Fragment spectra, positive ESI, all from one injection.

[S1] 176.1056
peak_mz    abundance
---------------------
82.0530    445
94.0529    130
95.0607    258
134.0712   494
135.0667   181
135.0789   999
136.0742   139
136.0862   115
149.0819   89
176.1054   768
Low-mass fragments fit 135.0667 C6H7N4+, 134.0712 C7H8N3+. RT 10.7 min.

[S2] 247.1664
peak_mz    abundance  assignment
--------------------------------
112.0872   58         C5H10N3+ loss of C7H9N3
124.0870   999        C6H10N3+ loss of C6H9N3
137.0821   168        C6H9N4+ loss of C6H10N2
161.0819   313        C8H9N4+ loss of C4H10N2
179.0925   263
189.1133   60         C10H13N4+ loss of C2H6N2
202.1083   60         C10H12N5+ loss of C2H7N
205.1201   64         C9H13N6+ loss of C3H6
220.1189   95
247.1670   193        C12H19N6+ (precursor)
Ion formula probably C12H19N6+. Another ion of the same compound would help confirm this. (p = 0.86). RT 10.7 min.

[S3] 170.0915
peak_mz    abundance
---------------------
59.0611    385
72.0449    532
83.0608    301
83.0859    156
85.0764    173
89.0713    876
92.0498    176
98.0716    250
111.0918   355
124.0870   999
Precursor loses CH2O2 to 124.0870. Low-mass fragments fit 124.0870 C6H10N3+, 111.0918 C6H11N2+, 98.0716 C4H8N3+, 92.0498 C6H6N+, 89.0713 C3H9N2O+, 85.0764 C4H9N2+, 83.0608 C4H7N2+, 72.0449 C3H6NO+, 59.0611 C2H7N2+. RT 10.8 min.

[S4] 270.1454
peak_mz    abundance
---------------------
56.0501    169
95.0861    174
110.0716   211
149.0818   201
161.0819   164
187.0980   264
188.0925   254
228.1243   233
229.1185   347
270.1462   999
Low-mass fragments fit 110.0716 C5H8N3+, 95.0861 C7H11+, 56.0501 C3H6N+. RT 10.8 min.

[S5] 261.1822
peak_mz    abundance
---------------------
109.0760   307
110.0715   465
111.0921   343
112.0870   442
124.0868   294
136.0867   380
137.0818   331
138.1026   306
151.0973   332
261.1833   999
Formula candidates: C13H21N6+, score 0.64. Assuming C13H21N6+: fragment formulas: 151.0973 C7H11N4+, 138.1026 C7H12N3+, 137.0818 C6H9N4+, 136.0867 C7H10N3+, 124.0868 C6H10N3+, 112.0870 C5H10N3+, 111.0921 C6H11N2+, 110.0715 C5H8N3+, 109.0760 C6H9N2+. RT 10.8 min.

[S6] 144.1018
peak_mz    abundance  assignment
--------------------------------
62.9297    175
70.0657    235        C4H8N+ loss of C3H6O2
72.0813    189        C4H10N+ loss of C3H4O2
86.0968    203        C5H12N+ loss of C2H2O2
98.0604    783        C5H8NO+ loss of C2H6O
98.0967    860        C6H12N+ loss of CH2O2
103.9557   174
111.0793   385
121.9662   999
144.1017   189        C7H14NO2+ (precursor)
Ion formula probably C7H14NO2+. (p = 0.74). RT 10.8 min.

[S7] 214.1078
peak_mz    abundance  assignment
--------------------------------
88.0761    253
95.0859    112
122.0712   109        C6H8N3+ loss of C5H4N2
132.0556   197        C7H6N3+ loss of C4H6N2
146.0711   143        C8H8N3+ loss of C3H4N2
173.0820   510        C9H9N4+ loss of C2H3N
174.0769   161        C8H8N5+ loss of C3H4
174.0899   199        C9H10N4+•
187.0981   143        C10H11N4+ loss of HCN
214.1084   999        C11H12N5+ (precursor)
Ion formula probably C11H12N5+. This spectrum alone may not be enough to confirm it. (p = 0.70). RT 10.8 min.

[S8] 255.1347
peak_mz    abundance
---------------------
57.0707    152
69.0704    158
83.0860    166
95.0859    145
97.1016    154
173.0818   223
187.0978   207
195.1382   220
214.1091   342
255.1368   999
Low-mass fragments fit 97.1016 C7H13+, 95.0859 C7H11+, 83.0860 C6H11+, 69.0704 C5H9+. RT 10.8 min.

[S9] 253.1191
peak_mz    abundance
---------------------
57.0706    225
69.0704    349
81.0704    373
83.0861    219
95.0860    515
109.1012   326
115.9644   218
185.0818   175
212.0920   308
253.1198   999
Low-mass fragments fit 109.1012 C8H13+, 95.0860 C7H11+, 83.0861 C6H11+, 81.0704 C6H9+, 69.0704 C5H9+. RT 10.9 min.

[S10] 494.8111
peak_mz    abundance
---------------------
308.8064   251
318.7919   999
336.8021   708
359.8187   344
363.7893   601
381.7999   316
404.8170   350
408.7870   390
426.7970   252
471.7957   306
Likely inorganic or metal-containing ion. (p = 0.80). RT 10.9 min.

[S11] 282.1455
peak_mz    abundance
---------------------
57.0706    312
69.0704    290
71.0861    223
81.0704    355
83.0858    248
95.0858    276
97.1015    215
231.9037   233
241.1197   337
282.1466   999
Low-mass fragments fit 97.1015 C7H13+, 95.0858 C7H11+, 83.0858 C6H11+, 81.0704 C6H9+, 71.0861 C5H11+, 69.0704 C5H9+, 57.0706 C4H9+. RT 10.9 min.

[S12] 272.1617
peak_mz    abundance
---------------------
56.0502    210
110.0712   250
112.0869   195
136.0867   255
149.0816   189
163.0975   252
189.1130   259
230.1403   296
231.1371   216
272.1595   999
Low-mass fragments fit 136.0867 C7H10N3+, 112.0869 C5H10N3+, 110.0712 C5H8N3+. RT 10.9 min.

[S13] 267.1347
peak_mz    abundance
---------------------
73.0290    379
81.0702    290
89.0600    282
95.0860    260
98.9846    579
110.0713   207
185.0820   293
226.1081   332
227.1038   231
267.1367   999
Low-mass fragments fit 110.0713 C5H8N3+, 95.0860 C7H11+, 89.0600 C4H9O2+, 81.0702 C6H9+, 73.0290 C3H5O2+. RT 11.0 min.

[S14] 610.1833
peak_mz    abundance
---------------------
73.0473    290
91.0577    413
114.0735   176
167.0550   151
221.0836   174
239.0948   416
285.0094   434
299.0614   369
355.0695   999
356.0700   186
Likely siloxane background ion. (p = 0.95). RT 11.0 min.

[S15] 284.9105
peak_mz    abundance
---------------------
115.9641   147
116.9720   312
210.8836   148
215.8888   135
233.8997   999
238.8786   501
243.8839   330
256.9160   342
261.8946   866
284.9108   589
Likely inorganic or metal-containing ion. A better scan would help confirm this. (p = 0.78). RT 11.0 min.

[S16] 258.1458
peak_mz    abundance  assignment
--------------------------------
56.0501    157        C3H6N+
109.0761   156        C6H9N2+ loss of C6H7N5
110.0716   288        C5H8N3+ loss of C7H8N4
136.0871   170        C7H10N3+ loss of C5H6N4
149.0819   214        C7H9N4+ loss of C5H7N3
151.0976   159        C7H11N4+ loss of C5H5N3
175.0975   400        C9H11N4+ loss of C3H5N3
216.1248   397        C11H14N5+ loss of CH2N2
217.1187   240
258.1456   999        C12H16N7+ (precursor)
Ion formula probably C12H16N7+. Another ion of the same compound would help confirm this. (p = 0.80). RT 11.0 min.

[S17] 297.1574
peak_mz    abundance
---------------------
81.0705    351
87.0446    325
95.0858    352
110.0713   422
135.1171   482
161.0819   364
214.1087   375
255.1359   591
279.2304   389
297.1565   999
Low-mass fragments fit 135.1171 C10H15+, 110.0713 C5H8N3+, 95.0858 C7H11+, 87.0446 C4H7O2+, 81.0705 C6H9+. RT 11.1 min.

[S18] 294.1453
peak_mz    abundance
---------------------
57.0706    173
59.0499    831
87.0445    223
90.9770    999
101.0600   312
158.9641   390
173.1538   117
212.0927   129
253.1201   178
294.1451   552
Low-mass fragments fit 173.1538 C10H21O2+, 101.0600 C5H9O2+, 87.0445 C4H7O2+, 59.0499 C3H7O+, 57.0706 C4H9+. RT 11.1 min.

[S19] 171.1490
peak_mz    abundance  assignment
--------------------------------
59.0611    51         C2H7N2+ loss of C7H12O
72.0449    446        C3H6NO+ loss of C6H13N
74.0480    42
83.0860    112        C6H11+ loss of C3H8N2O
89.0713    744        C3H9N2O+ loss of C6H10
111.0919   49         C6H11N2+ loss of C3H8O
113.1075   68         C6H13N2+ loss of C3H6O
126.1029   44
154.1336   65
171.1490   999        C9H19N2O+ (precursor)
[M+H]+ of C9H18N2O; best candidate, uncertain: 3-Cyclohexyl-1,1-dimethylurea, CN(C)C(=O)NC1CCCCC1. (p = 0.65). RT 11.1 min.
Possible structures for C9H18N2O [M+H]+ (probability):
3-Cyclohexyl-1,1-dimethylurea, CN(C)C(=O)NC1CCCCC1 0.65
not listed 0.35

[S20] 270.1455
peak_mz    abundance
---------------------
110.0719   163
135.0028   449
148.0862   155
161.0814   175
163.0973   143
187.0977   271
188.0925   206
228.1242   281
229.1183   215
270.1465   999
Low-mass fragments fit 161.0814 C7H13O4+. RT 11.1 min.

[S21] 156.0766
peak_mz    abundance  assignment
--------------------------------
69.0453    242        C3H5N2+ loss of C3H5NO2
97.0763    128        C5H9N2+ loss of CHNO2
98.0477    999
110.0714   464        C5H8N3+ histidine immonium
111.0918   95
114.0663   156        C4H8N3O+ loss of C2H2O
114.1027   171
138.1022   98
139.0739   793        C6H9N3O+•
156.0775   92         C6H10N3O2+ (precursor)
Likely histidine, NC(Cc1c[nH]cn1)C(=O)O (C6H9N3O2, [M+H]+). (p = 0.76). RT 11.1 min.
Possible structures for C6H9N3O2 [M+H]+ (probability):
histidine, NC(Cc1c[nH]cn1)C(=O)O 0.76
not listed 0.24

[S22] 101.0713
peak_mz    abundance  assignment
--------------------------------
56.0502    88         C3H6N+ loss of CH3NO
57.0454    43         C2H5N2+ loss of C2H4O
58.0658    56         C3H8N+ loss of HNCO
59.0610    999        C2H7N2+ loss of C2H2O
60.0450    84         C2H6NO+ loss of C2H3N
84.0811    43
101.0712   101        C4H9N2O+ (precursor)
C4H9N2O+; most likely C4H8N2O as [M+H]+. No structure assigned. (p = 0.81). RT 11.1 min.

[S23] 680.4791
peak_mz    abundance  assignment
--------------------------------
57.0706    78         C4H9+
383.1400   238        C22H24O4P+
439.2029   624        C26H32O4P+
495.2654   999        C30H40O4P+ loss of C12H27N
496.2686   189
551.3285   482        C34H48O4P+ loss of C8H19N
552.3315   84
607.3903   430        C38H56O4P+ loss of C4H11N
608.3951   106
663.4529   249        C42H64O4P+ loss of NH3
Likely Tris(2,4-di-tert-butylphenyl)phosphate, CC(C)(C)c1ccc(OP(=O)(Oc2ccc(C(C)(C)C)cc2C(C)(C)C)Oc2ccc(C(C)(C)C)cc2C(C)(C)C)c(C(C)(C)C)c1 (C42H63O4P, [M+NH4]+). Class: Organic phosphoric acids and derivatives. (p = 0.86). RT 11.2 min.
Possible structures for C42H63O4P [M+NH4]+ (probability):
Tris(2,4-di-tert-butylphenyl)phosphate, CC(C)(C)c1ccc(OP(=O)(Oc2ccc(C(C)(C)C)cc2C(C)(C)C)Oc2ccc(C(C)(C)C)cc2C(C)(C)C)c(C(C)(C)C)c1 0.86
not listed 0.14

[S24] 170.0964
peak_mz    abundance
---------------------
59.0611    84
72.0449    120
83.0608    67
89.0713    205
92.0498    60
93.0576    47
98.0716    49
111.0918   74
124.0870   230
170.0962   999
Ion formula probably C12H12N+. RT 11.2 min.

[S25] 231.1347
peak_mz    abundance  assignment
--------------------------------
56.0502    131        C3H6N+ loss of C8H9N5
110.0714   154        C5H8N3+ loss of C6H7N3
122.0713   178        C6H8N3+ loss of C5H7N3
148.0866   302        C8H10N3+ loss of C3H5N3
149.0817   269        C7H9N4+ loss of C4H6N2
189.1132   301        C10H13N4+ loss of CH2N2
190.1082   323        C9H12N5+ loss of C2H3N
191.1157   139
214.1088   185        C11H12N5+ loss of NH3
231.1365   999        C11H15N6+ (precursor)
Ion formula probably C11H15N6+. Another ion of the same compound would help confirm this. (p = 0.83). RT 11.2 min.

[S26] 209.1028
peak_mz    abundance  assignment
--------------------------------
83.0608    249        C4H7N2+ loss of C5H6N2O2
97.0764    286        C5H9N2+ loss of C4H4N2O2
110.0715   276        C5H8N3+ loss of C4H5NO2
122.0713   390        C6H8N3+ loss of C3H5NO2
138.1023   245        C7H12N3+ loss of C2HNO2
150.1025   338        C8H12N3+ loss of CHNO2
163.0977   999        C8H11N4+ loss of CH2O2
164.0817   309        C8H10N3O+ loss of CH3NO
166.1085   362
209.1025   237        C9H13N4O2+ (precursor)
Ion formula probably C9H13N4O2+. (p = 0.78). RT 11.2 min.

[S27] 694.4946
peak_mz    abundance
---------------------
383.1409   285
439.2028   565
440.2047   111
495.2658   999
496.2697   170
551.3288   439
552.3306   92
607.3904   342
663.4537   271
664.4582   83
Precursor loses CH5N to 663.4537. Formula candidates: C43H69NO4P+, score 0.18. RT 11.2 min.

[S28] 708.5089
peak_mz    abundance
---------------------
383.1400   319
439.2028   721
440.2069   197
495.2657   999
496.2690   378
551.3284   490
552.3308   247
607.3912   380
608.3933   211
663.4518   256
Precursor loses C2H7N to 663.4518. Formula candidates: C46H66N3O3+, score 0.10. RT 11.2 min.

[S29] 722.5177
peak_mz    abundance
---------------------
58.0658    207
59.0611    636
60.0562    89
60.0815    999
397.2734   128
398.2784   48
Low-mass fragments fit 60.0815 C3H10N+, 59.0611 C2H7N2+, 58.0658 C3H8N+. RT 11.2 min.

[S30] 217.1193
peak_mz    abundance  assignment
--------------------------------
60.0563    246
110.0715   159        C5H8N3+ loss of C5H5N3
134.0712   284        C7H8N3+ loss of C3H5N3
135.0664   180        C6H7N4+ loss of C4H6N2
149.0820   184        C7H9N4+ loss of C3H4N2
158.0712   251        C9H8N3+ loss of CH5N3
175.0976   657        C9H11N4+ loss of CH2N2
176.0929   297        C8H10N5+ loss of C2H3N
177.1006   182
217.1204   999        C10H13N6+ (precursor)
Ion formula probably C10H13N6+. (p = 0.81). RT 11.2 min.

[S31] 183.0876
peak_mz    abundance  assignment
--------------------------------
83.0244    142        C3H3N2O+ loss of C4H8N2O
97.0763    59         C5H9N2+ loss of C2H2N2O2
99.0556    63         C4H7N2O+ loss of C3H4N2O
101.0349   999        C3H5N2O2+ loss of C4H6N2
112.0872   65         C5H10N3+ loss of C2HNO2
113.9638   270
141.9585   78
141.9832   61
154.9901   61
183.0877   131        C7H11N4O2+ (precursor)
Ion formula probably C7H11N4O2+. (p = 0.56). RT 11.2 min.

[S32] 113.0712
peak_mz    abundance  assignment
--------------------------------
54.0346    138        C3H4N+ loss of C2H5NO
69.0341    44         C4H5O+ loss of CH4N2
70.0293    45         C3H4NO+ loss of C2H5N
70.0657    91         C4H8N+ loss of HNCO
71.0609    43         C3H7N2+ loss of C2H2O
83.0608    999        C4H7N2+ loss of CH2O
95.0608    52         C5H7N2+ loss of H2O
96.0811    59
113.0712   74         C5H9N2O+ (precursor)
C5H9N2O+; most likely C5H8N2O as [M+H]+. No structure assigned. (p = 0.76). RT 11.2 min.

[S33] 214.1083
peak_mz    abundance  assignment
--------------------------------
88.0761    198
122.0713   97         C6H8N3+ loss of C5H4N2
132.0555   176        C7H6N3+ loss of C4H6N2
146.0710   125        C8H8N3+ loss of C3H4N2
173.0820   524        C9H9N4+ loss of C2H3N
174.0768   198
174.0896   215        C9H10N4+•
187.0974   176        C10H11N4+ loss of HCN
188.0927   150        C9H10N5+ loss of C2H2
214.1083   999        C11H12N5+ (precursor)
Ion formula probably C11H12N5+. This spectrum alone may not be enough to confirm it. (p = 0.83). RT 11.2 min.

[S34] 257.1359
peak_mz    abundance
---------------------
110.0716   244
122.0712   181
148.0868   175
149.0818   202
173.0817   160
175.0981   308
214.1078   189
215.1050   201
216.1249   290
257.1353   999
Low-mass fragments fit 148.0868 C8H10N3+, 122.0712 C6H8N3+, 110.0716 C5H8N3+. RT 11.2 min.

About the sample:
MS platform: Q Exactive
Preparation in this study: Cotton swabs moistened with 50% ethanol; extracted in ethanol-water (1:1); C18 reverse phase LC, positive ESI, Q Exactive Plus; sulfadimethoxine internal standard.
Sample: run type: standard; method: C18 positive ESI Q Exactive Plus
Title: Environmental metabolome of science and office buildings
